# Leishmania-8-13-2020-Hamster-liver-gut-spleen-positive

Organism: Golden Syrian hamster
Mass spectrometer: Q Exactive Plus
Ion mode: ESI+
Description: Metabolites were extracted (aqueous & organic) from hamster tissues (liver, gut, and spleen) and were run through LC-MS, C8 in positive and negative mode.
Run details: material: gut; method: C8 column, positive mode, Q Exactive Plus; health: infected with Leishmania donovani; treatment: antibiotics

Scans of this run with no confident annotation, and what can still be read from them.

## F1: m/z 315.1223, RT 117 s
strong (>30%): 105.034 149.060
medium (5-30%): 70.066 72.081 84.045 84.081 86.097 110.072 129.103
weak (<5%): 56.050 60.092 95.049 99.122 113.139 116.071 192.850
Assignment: Formula candidates: C11H19N6O3S+ 0.16. Fragments with one fitting formula: 129.103 C6H13N2O+, 110.072 C5H8N3+, 86.097 C5H12N+, 84.081 C5H10N+, 84.045 C4H6NO+, 72.081 C4H10N+, 70.066 C4H8N+. Commonly read as 84.081 (lysine or pipecolate immonium), 70.066 (proline immonium), though other structures fit.

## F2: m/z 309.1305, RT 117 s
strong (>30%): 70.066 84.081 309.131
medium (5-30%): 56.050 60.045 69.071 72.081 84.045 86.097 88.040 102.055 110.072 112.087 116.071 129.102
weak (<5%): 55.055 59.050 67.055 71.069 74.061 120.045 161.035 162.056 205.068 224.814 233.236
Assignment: Formula candidates: C12H17N6O4+ 0.11. Fragments with one fitting formula: 116.071 C5H10NO2+, 112.087 C5H10N3+, 110.072 C5H8N3+, 102.055 C4H8NO2+, 88.040 C3H6NO2+, 86.097 C5H12N+, 84.081 C5H10N+, 84.045 C4H6NO+, 74.061 C3H8NO+, 72.081 C4H10N+, 70.066 C4H8N+, 69.071 C5H9+, 67.055 C5H7+, 60.045 C2H6NO+, 59.050 C3H7O+, 56.050 C3H6N+, 55.055 C4H7+. Commonly read as 110.072 (histidine immonium), 86.097 (leucine or isoleucine immonium), 84.081 (lysine or pipecolate immonium), though other structures fit.

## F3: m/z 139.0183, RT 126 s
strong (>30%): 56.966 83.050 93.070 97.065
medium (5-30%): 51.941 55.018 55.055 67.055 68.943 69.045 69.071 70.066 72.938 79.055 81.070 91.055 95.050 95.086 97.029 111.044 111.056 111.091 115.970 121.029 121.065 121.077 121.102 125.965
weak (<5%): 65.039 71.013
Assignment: Probably not a sample metabolite as such: calcium adduct ion, CaC4H7N2O+. A better scan would help confirm this.

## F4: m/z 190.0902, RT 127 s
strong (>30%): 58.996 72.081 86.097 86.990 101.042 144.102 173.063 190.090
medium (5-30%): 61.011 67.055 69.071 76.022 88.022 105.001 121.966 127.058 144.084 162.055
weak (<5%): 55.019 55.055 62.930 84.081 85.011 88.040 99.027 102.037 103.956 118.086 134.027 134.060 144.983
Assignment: Likely formula C8H15NO2S ([M+H]+, ion C8H16NO2S+). A better scan would help confirm this.
Structure candidates for C8H15NO2S [M+H]+, most likely first: 21% 2-(2-methylpropyl)-1,3-thiazolidine-4-carboxylic acid, CC(C)CC1NC(C(=O)O)CS1; 6% 2-butyl-1,3-thiazolidine-4-carboxylic acid, CCCCC1NC(C(=O)O)CS1; 73% something else
Peak formulas, by exact mass: 58.996 C2H3S+; 61.011 C2H5S+; 67.055 C5H7+; 69.071 C5H9+; 72.081 C4H10N+; 76.022 C2H6NS+; 85.011 C4H5S+; 86.097 C5H12N+; 86.990 C3H3OS+; 88.022 C3H6NS+; 88.040 C3H6NO2+; 101.042 C5H9S+ (loss of C3H7NO2); 105.001 C3H5O2S+ (loss of C5H11N); 127.058 C7H11S+ (loss of CH5NO2); 144.084 C7H14NS+ (loss of CH2O2); 144.102 C7H14NO2+ (loss of CH2S); 173.063 C8H13O2S+ (loss of NH3); 190.090 C8H16NO2S+ (precursor)

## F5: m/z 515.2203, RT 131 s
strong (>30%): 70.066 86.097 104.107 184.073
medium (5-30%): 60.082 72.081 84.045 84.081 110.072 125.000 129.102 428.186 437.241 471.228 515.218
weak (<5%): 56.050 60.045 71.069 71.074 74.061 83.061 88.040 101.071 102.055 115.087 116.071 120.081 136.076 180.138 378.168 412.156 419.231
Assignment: Fragments with one fitting formula: 110.072 C5H8N3+, 104.107 C5H14NO+, 86.097 C5H12N+, 84.081 C5H10N+, 84.045 C4H6NO+, 72.081 C4H10N+, 70.066 C4H8N+, 60.082 C3H10N+. Commonly read as 104.107 (choline), 84.081 (lysine or pipecolate immonium), 70.066 (proline immonium), though other structures fit.

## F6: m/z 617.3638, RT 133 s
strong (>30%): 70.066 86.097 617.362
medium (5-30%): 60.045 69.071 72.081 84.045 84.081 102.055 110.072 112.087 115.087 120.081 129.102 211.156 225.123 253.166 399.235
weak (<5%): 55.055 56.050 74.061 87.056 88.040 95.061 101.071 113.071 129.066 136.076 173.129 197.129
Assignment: Likely formula C26H48N8O9 ([M+H]+, ion C26H49N8O9+).
Peak formulas, by exact mass: 56.050 C3H6N+; 60.045 C2H6NO+; 69.071 C5H9+; 70.066 C4H8N+; 72.081 C4H10N+; 84.045 C4H6NO+; 84.081 C5H10N+; 86.097 C5H12N+; 102.055 C4H8NO2+; 110.072 C5H8N3+; 112.087 C5H10N3+; 115.087 C5H11N2O+; 120.081 C8H10N+; 129.102 C6H13N2O+; 211.156 C10H19N4O+; 617.362 C26H49N8O9+ (precursor)

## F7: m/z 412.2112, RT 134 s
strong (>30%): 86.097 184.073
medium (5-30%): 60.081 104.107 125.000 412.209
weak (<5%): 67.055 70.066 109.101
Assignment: Tentatively the lipid LPC 9:1;O (C17H34NO8P, [M+H]+).
Peak formulas, by exact mass: 60.081 C3H10N+; 86.097 C5H12N+; 104.107 C5H14NO+; 125.000 C2H6O4P+; 184.073 C5H15NO4P+; 412.209 C17H35NO8P+ (precursor)

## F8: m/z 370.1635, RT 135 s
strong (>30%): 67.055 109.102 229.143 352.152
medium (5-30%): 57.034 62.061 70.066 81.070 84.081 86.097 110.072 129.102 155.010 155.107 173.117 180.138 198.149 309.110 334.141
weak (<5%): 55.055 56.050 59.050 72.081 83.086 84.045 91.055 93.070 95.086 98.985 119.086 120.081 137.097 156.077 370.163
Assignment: Tentatively the lipid LPE 9:1;O (C14H28NO8P, [M+H]+).
Peak formulas, by exact mass: 57.034 C3H5O+; 62.061 C2H8NO+; 67.055 C5H7+; 70.066 C4H8N+; 81.070 C6H9+; 84.081 C5H10N+; 86.097 C5H12N+; 98.985 H4O4P+; 109.102 C8H13+; 120.081 C8H10N+; 155.010 C3H8O5P+; 155.107 C9H15O2+; 173.117 C9H17O3+; 180.138 C11H18NO+; 198.149 C11H20NO2+; 229.143 C12H21O4+; 309.110 C12H22O7P+ (loss of C2H7NO); 334.141 C14H25NO6P+ (loss of 2 H2O); 352.152 C14H27NO7P+ (loss of H2O); 370.163 C14H29NO8P+ (precursor)

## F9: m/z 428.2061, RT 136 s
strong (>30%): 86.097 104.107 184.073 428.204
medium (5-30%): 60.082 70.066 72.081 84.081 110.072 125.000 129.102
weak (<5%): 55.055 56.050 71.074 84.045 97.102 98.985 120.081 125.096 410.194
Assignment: Likely the lipid LPC 9:1;O2 (C17H34NO9P, [M+H]+).
Peak formulas, by exact mass: 60.082 C3H10N+; 70.066 C4H8N+; 72.081 C4H10N+; 84.081 C5H10N+; 86.097 C5H12N+; 104.107 C5H14NO+; 125.000 C2H6O4P+; 184.073 C5H15NO4P+; 410.194 C17H33NO8P+ (loss of H2O); 428.204 C17H35NO9P+ (precursor)

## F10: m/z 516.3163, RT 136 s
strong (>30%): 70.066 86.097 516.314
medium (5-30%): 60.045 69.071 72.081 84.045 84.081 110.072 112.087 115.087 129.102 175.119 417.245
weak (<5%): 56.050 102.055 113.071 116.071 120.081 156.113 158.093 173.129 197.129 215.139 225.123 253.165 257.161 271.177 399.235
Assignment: Likely formula C22H41N7O7 ([M+H]+, ion C22H42N7O7+).
Peak formulas, by exact mass: 60.045 C2H6NO+; 69.071 C5H9+; 70.066 C4H8N+; 72.081 C4H10N+; 84.045 C4H6NO+; 84.081 C5H10N+; 86.097 C5H12N+; 102.055 C4H8NO2+; 110.072 C5H8N3+; 112.087 C5H10N3+; 115.087 C5H11N2O+; 120.081 C8H10N+; 129.102 C6H13N2O+; 175.119 C6H15N4O2+; 417.245 C17H33N6O6+ (loss of C5H9NO); 516.314 C22H42N7O7+ (precursor)

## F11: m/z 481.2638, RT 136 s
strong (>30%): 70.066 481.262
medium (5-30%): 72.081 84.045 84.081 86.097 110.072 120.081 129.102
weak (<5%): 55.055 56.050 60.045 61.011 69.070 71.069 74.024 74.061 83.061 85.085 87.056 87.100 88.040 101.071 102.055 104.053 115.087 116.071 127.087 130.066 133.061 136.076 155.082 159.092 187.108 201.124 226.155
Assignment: Fragments with one fitting formula: 127.087 C6H11N2O+, 120.081 C8H10N+, 110.072 C5H8N3+, 102.055 C4H8NO2+, 88.040 C3H6NO2+, 87.056 C3H7N2O+, 86.097 C5H12N+, 84.081 C5H10N+, 84.045 C4H6NO+, 74.061 C3H8NO+, 72.081 C4H10N+, 70.066 C4H8N+, 60.045 C2H6NO+, 56.050 C3H6N+. Commonly read as 120.081 (phenylalanine immonium), 110.072 (histidine immonium), 86.097 (leucine or isoleucine immonium), though other structures fit.

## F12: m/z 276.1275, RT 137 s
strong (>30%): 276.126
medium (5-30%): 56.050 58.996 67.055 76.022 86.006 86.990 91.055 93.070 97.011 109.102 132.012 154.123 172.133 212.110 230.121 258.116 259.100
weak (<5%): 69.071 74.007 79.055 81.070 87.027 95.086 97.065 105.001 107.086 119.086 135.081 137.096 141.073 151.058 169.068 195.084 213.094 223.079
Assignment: Tentatively 2-(7-carboxyheptyl)-1,3-thiazolidine-4-carboxylic acid, O=C(O)CCCCCCCC1NC(C(=O)O)CS1 (C12H21NO4S, [M+H]+). Likely class: Carboxylic acids and derivatives.
Structure candidates for C12H21NO4S [M+H]+, most likely first: 63% 2-(7-carboxyheptyl)-1,3-thiazolidine-4-carboxylic acid, O=C(O)CCCCCCCC1NC(C(=O)O)CS1; 37% something else
Peak formulas, by exact mass: 56.050 C3H6N+; 58.996 C2H3S+; 67.055 C5H7+; 69.071 C5H9+; 74.007 C2H4NS+; 76.022 C2H6NS+; 79.055 C6H7+; 81.070 C6H9+; 86.006 C3H4NS+; 86.990 C3H3OS+; 87.027 C4H7S+; 91.055 C7H7+; 93.070 C7H9+; 95.086 C7H11+; 97.011 C5H5S+; 97.065 C6H9O+; 105.001 C3H5O2S+; 107.086 C8H11+; 109.102 C8H13+; 119.086 C9H11+; 132.012 C4H6NO2S+; 135.081 C9H11O+; 137.096 C9H13O+; 141.073 C8H13S+; 151.058 C9H11S+; 154.123 C9H16NO+; 169.068 C9H13OS+; 172.133 C9H18NO2+; 195.084 C11H15OS+ (loss of CH7NO3); 212.110 C11H18NOS+ (loss of CH2O2 + H2O); 213.094 C11H17O2S+ (loss of CH5NO2); 223.079 C12H15O2S+ (loss of 2 H2O + NH3); 230.121 C11H20NO2S+ (loss of CH2O2); 258.116 C12H20NO3S+ (loss of H2O); 259.100 C12H19O4S+ (loss of NH3); 276.126 C12H22NO4S+ (precursor)

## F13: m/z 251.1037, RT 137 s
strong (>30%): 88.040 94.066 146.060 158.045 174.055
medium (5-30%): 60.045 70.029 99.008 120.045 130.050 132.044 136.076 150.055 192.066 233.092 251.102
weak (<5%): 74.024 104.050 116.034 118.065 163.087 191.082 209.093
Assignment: [M+H]+ of C12H14N2O4, probably 2-acetamido-4-(2-aminophenyl)-4-oxobutanoic acid, CC(=O)NC(CC(=O)c1ccccc1N)C(=O)O. Likely class: Organooxygen compounds.
Structure candidates for C12H14N2O4 [M+H]+, most likely first: 88% 2-acetamido-4-(2-aminophenyl)-4-oxobutanoic acid, CC(=O)NC(CC(=O)c1ccccc1N)C(=O)O; 12% something else
Peak formulas, by exact mass: 60.045 C2H6NO+; 70.029 C3H4NO+; 88.040 C3H6NO2+; 94.066 C6H8N+ (*c1ccccc1N); 99.008 C4H3O3+; 120.045 C7H6NO+ (*C(=O)c1ccccc1N); 130.050 C5H8NO3+ (*CC(NC(C)=O)C(=O)O); 132.044 C8H6NO+; 136.076 C8H10NO+ (*CC(=O)c1ccccc1N); 146.060 C9H8NO+; 150.055 C8H8NO2+; 158.045 C6H8NO4+ (*C(=O)CC(NC(C)=O)C(=O)O); 163.087 C9H11N2O+ (loss of C3H4O3); 174.055 C10H8NO2+ (loss of C2H7NO2); 192.066 C10H10NO3+ (*C(CC(=O)c1ccccc1N)C(=O)O); 209.093 C10H13N2O3+ (loss of C2H2O); 233.092 C12H13N2O3+ (loss of H2O); 251.102 C12H15N2O4+ (precursor)

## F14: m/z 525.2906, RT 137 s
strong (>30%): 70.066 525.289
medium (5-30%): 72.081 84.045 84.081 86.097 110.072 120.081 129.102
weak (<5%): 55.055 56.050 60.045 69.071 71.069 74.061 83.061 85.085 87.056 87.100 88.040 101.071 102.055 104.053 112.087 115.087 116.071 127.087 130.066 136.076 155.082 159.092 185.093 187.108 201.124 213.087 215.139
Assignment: Fragments with one fitting formula: 136.076 C8H10NO+, 120.081 C8H10N+, 110.072 C5H8N3+, 102.055 C4H8NO2+, 88.040 C3H6NO2+, 86.097 C5H12N+, 84.081 C5H10N+, 84.045 C4H6NO+, 74.061 C3H8NO+, 72.081 C4H10N+, 70.066 C4H8N+, 60.045 C2H6NO+, 56.050 C3H6N+, 55.055 C4H7+. Commonly read as 120.081 (phenylalanine immonium), 110.072 (histidine immonium), 86.097 (leucine or isoleucine immonium), though other structures fit.

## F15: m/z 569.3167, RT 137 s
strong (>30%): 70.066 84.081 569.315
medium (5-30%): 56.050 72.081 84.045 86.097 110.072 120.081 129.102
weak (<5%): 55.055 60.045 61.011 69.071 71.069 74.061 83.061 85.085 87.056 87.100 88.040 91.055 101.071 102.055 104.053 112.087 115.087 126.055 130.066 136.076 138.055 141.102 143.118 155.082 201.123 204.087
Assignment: Formula candidates: C27H45N4O9+ 0.09. Fragments with one fitting formula: 120.081 C8H10N+, 110.072 C5H8N3+, 102.055 C4H8NO2+, 88.040 C3H6NO2+, 86.097 C5H12N+, 84.081 C5H10N+, 84.045 C4H6NO+, 74.061 C3H8NO+, 72.081 C4H10N+, 70.066 C4H8N+, 60.045 C2H6NO+, 56.050 C3H6N+, 55.055 C4H7+. Commonly read as 120.081 (phenylalanine immonium), 110.072 (histidine immonium), 86.097 (leucine or isoleucine immonium), though other structures fit.

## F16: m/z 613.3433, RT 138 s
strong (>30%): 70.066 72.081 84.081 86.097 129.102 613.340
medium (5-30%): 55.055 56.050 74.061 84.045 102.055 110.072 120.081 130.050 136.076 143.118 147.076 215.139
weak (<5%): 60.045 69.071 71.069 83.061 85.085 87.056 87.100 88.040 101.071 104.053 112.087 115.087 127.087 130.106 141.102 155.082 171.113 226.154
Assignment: Fragments with one fitting formula: 147.076 C5H11N2O3+, 130.050 C5H8NO3+, 120.081 C8H10N+, 110.072 C5H8N3+, 102.055 C4H8NO2+, 86.097 C5H12N+, 84.081 C5H10N+, 84.045 C4H6NO+, 74.061 C3H8NO+, 72.081 C4H10N+, 70.066 C4H8N+, 56.050 C3H6N+, 55.055 C4H7+. Commonly read as 110.072 (histidine immonium), 84.081 (lysine or pipecolate immonium), 84.045 (glutamate or glutamine fragment), though other structures fit.
